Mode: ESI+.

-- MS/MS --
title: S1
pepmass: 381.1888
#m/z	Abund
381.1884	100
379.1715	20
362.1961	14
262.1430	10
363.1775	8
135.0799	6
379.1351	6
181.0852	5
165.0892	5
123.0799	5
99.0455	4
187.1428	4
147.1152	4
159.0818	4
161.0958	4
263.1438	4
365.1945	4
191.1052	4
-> Tentative composition C20H29O7+. This scan alone may not settle the call. It comes off at 189 s.

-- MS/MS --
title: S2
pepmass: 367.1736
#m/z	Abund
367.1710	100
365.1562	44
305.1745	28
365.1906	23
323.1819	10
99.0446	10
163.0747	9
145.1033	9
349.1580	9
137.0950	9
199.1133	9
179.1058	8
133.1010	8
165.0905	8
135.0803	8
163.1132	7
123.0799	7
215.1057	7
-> Low-mass fragments fit 135.0803 C9H11O+, 99.0446 C5H7O2+. It comes off at 189 s.

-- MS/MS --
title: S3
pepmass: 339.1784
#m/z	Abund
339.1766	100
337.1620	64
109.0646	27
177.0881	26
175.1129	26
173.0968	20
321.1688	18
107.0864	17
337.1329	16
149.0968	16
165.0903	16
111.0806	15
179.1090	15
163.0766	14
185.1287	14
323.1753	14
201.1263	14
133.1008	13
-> Mass differences fit H2O to 321.1688. Low-mass fragments fit 111.0806 C7H11O+. It comes off at 188 s.

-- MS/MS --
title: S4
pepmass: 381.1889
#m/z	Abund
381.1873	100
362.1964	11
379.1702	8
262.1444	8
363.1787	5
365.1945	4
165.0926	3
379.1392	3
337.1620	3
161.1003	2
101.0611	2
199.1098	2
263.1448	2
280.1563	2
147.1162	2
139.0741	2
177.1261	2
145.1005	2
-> Mass differences fit H2O to 363.1787. It comes off at 188 s.

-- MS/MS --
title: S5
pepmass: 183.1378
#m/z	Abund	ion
123.1174	100	C9H15+
121.1011	21
105.0686	15
119.0861	14	C9H11+
137.0962	11	C9H13O+
123.0796	10	C8H11O+
95.0861	10	C7H11+
107.0810	5
109.0645	5	C7H9O+
97.0639	5	C6H9O+
147.1166	5
124.0840	5
98.0352	4
118.9426	4
108.0953	4
104.0614	4
148.1279	4
130.0623	4
-> C11H19O2+; most likely C11H18O2 as [M+H]+. No structure assigned. (p = 0.78). It comes off at 189 s.

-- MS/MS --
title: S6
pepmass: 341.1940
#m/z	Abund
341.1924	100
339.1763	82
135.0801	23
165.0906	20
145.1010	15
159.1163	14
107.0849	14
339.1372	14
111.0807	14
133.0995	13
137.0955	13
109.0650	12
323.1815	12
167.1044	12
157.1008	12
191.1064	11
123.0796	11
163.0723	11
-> Low-mass fragments fit 159.1163 C12H15+, 157.1008 C12H13+, 111.0807 C7H11O+, 109.0650 C7H9O+, 107.0849 C8H11+. It comes off at 186 s.

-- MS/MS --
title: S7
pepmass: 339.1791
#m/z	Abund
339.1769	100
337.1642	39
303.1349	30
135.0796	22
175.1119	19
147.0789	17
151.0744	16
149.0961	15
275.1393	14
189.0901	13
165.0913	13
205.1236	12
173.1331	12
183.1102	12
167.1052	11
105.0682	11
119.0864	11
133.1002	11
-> Low-mass fragments fit 173.1331 C13H17+, 149.0961 C10H13O+. It comes off at 191 s.

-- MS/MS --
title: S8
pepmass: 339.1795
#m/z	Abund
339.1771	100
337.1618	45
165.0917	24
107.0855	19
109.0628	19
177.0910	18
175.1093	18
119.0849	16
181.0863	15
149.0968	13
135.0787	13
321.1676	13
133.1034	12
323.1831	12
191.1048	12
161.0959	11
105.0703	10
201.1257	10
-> Low-mass fragments fit 165.0917 C10H13O2+, 149.0968 C10H13O+, 119.0849 C9H11+, 107.0855 C8H11+, 105.0703 C8H9+. It comes off at 190 s.

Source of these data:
Species: Atta texana
Mass spectrometer: maXis
Run details: material: fungus garden; method: C18 reversed phase LC, maXis Q-TOF, ESI positive; setting: fungus garden layer D; extract: dichloromethane-methanol (2:1)
Dataset: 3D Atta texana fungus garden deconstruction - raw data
